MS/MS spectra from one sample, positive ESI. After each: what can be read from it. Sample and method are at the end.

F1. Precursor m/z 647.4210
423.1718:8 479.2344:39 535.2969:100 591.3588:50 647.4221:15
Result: Candidate ion formulas, none certain: C41H60O4P+ 0.25. It comes off at 46.5 min.

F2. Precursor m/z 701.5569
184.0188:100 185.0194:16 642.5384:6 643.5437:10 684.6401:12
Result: Best ion formula, uncertain: C39H78N2O6P+. This scan alone may not settle the call. It comes off at 45.9 min.

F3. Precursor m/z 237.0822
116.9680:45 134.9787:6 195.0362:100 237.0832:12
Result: Reads as calcium adduct ion (CaC8H21O3S+). It comes off at 46.3 min.

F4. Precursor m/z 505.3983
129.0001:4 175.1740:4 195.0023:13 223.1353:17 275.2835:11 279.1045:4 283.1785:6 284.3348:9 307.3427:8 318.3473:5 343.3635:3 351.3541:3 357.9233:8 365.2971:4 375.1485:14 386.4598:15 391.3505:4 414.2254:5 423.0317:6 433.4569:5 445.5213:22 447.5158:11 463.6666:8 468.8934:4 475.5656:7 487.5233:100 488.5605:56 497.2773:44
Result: Likely siloxane background ion. This scan alone may not settle the call. It comes off at 46.0 min.

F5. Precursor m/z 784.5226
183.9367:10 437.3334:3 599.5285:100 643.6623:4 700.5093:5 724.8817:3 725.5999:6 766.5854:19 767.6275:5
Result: Ion C48H70N3O6+, likely [M+H]+ of C48H69N3O6; structure open. Likely class: Benzene and substituted derivatives. This ion alone may not settle the call. It comes off at 46.0 min.
Peaks:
599.5285: C42H67N2+

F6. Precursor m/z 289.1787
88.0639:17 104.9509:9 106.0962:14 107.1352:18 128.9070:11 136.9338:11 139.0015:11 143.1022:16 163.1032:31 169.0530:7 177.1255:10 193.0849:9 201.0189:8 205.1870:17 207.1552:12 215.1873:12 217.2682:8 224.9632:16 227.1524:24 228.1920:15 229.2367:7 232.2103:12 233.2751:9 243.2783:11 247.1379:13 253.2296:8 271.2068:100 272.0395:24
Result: Best ion formula, uncertain: C18H25O3+. This scan alone may not settle the call. Some main peaks are unassigned, so the spectrum may be mixed. It comes off at 46.7 min.

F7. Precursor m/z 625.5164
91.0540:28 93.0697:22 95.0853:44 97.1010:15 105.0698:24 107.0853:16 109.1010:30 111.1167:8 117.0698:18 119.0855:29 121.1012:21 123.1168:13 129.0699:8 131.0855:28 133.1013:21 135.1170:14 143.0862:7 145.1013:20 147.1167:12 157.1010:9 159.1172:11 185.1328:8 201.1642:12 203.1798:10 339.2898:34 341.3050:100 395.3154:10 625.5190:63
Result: Best ion formula, uncertain: C41H69O4+. It comes off at 47.3 min.
Peaks:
91.0540: C7H7+
93.0697: C7H9+
95.0853: C7H11+
97.1010: C7H13+
105.0698: C8H9+
107.0853: C8H11+
109.1010: C8H13+
111.1167: C8H15+
117.0698: C9H9+
119.0855: C9H11+
121.1012: C9H13+
123.1168: C9H15+
129.0699: C10H9+
131.0855: C10H11+
133.1013: C10H13+
135.1170: C10H15+
143.0862: C11H11+
145.1013: C11H13+
147.1167: C11H15+
157.1010: C12H13+
159.1172: C12H15+
185.1328: C14H17+
201.1642: C15H21+
203.1798: C15H23+
339.2898: C21H39O3+
341.3050: C21H41O3+
395.3154: C24H43O4+
625.5190: C41H69O4+ precursor

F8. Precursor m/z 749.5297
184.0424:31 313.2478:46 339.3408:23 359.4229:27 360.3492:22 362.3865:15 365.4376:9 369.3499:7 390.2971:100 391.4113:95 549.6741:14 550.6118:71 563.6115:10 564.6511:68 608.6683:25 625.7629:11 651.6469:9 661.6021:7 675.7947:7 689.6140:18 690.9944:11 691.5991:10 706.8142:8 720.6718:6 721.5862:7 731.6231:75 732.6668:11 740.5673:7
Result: Best ion formula, uncertain: C40H78O10P+. This scan alone may not settle the call. Some main peaks are unassigned, so the spectrum may be mixed. It comes off at 47.3 min.

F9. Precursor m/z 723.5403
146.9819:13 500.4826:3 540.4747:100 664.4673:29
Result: Tentatively the lipid SM 34:2;O2 (C39H77N2O6P, [M+Na]+). It comes off at 46.2 min.
Peaks:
146.9819: C2H5NaO4P+
540.4747: C34H63NNaO2+
664.4673: C36H68NNaO6P+ (C3H9N lost)

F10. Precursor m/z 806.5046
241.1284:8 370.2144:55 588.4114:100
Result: Ion C48H69N3NaO6+, likely [M+Na]+ of C48H69N3O6; structure open. Likely class: Benzene and substituted derivatives. This scan alone may not settle the call. It comes off at 46.0 min.
Peaks:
370.2144: C24H29NNaO+
Ranked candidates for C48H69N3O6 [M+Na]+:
0.30 Irganox 3114, CC(C)(C)c1cc(Cn2c(=O)n(Cc3cc(C(C)(C)C)c(O)c(C(C)(C)C)c3)c(=O)n(Cc3cc(C(C)(C)C)c(O)c(C(C)(C)C)c3)c2=O)cc(C(C)(C)C)c1O
0.70 not listed

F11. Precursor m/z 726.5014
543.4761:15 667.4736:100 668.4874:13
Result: Best ion formula, uncertain: C38H74NNaO8P+. This scan alone may not settle the call. It comes off at 46.9 min.

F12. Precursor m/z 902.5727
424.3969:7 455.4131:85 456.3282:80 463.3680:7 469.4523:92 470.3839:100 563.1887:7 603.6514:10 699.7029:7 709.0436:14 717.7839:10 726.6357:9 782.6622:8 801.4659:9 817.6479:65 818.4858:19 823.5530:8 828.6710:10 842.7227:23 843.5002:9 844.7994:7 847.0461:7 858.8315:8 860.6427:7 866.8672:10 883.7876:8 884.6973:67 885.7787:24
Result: Best ion formula, uncertain: C47H85NO13P+. It comes off at 47.4 min.
Peaks:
455.4131: C31H53NO+•
456.3282: C32H42NO+
470.3839: C27H52NO5+
563.1887: C24H36O13P+
843.5002: C44H76O13P+ (C3H9N lost)

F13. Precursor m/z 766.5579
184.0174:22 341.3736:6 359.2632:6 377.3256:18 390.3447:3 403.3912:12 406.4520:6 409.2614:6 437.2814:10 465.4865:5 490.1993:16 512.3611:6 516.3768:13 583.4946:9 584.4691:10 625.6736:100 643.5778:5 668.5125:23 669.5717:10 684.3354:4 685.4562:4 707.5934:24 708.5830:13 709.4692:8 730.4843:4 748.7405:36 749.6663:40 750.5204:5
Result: Best ion formula, uncertain: C40H81NO10P+. This scan alone may not settle the call. Some main peaks are unassigned, so the spectrum may be mixed. It comes off at 47.1 min.

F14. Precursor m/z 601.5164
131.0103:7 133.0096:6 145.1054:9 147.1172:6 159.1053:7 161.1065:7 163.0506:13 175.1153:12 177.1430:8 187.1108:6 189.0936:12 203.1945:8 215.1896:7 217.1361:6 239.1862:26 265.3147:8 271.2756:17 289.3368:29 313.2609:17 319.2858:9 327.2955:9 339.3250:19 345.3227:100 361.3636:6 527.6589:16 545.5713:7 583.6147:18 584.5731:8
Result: Best ion formula, uncertain: C39H69O4+. It comes off at 46.9 min.

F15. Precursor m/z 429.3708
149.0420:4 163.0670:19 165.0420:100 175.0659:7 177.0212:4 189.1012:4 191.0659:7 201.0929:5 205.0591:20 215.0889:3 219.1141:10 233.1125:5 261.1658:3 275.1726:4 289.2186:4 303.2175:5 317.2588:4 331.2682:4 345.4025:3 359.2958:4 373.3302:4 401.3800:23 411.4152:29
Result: Composition C29H49O2+; not identified further. This scan alone may not settle the call. Some main peaks are unassigned, so the spectrum may be mixed. It comes off at 46.6 min.

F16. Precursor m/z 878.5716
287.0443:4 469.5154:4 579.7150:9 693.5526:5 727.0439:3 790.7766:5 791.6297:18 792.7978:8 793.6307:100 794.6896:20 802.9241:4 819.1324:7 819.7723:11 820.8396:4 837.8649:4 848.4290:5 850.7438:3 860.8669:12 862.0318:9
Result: Best ion formula, uncertain: C45H85NO13P+. This ion alone may not settle the call. Some main peaks are unassigned, so the spectrum may be mixed. It comes off at 47.0 min.

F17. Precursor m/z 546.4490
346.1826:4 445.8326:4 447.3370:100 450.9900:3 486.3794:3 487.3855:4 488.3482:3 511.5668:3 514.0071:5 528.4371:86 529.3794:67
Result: Best ion formula, uncertain: C34H60NO4+. This scan alone may not settle the call. It comes off at 47.3 min.

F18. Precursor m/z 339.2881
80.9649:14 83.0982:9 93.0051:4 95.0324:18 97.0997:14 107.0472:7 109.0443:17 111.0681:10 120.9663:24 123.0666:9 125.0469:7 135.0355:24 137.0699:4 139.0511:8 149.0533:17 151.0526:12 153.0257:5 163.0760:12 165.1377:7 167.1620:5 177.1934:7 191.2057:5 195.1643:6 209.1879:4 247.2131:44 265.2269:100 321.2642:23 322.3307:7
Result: Composition C21H39O3+; not identified further. This scan alone may not settle the call. Some main peaks are unassigned, so the spectrum may be mixed. It comes off at 47.4 min.

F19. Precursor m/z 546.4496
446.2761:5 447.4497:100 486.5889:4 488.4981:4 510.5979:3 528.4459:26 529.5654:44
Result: Best ion formula, uncertain: C34H60NO4+. This scan alone may not settle the call. Some main peaks are unassigned, so the spectrum may be mixed. It comes off at 46.2 min.

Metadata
Organism or sample type: Homo sapiens
Instrument: LTQ Orbitrap Velos
Treatment: icMERS-CoV infection
Material: Calu-3 2B4 cells
Method: lipidomics, positive mode
Time: 3 hours
Project: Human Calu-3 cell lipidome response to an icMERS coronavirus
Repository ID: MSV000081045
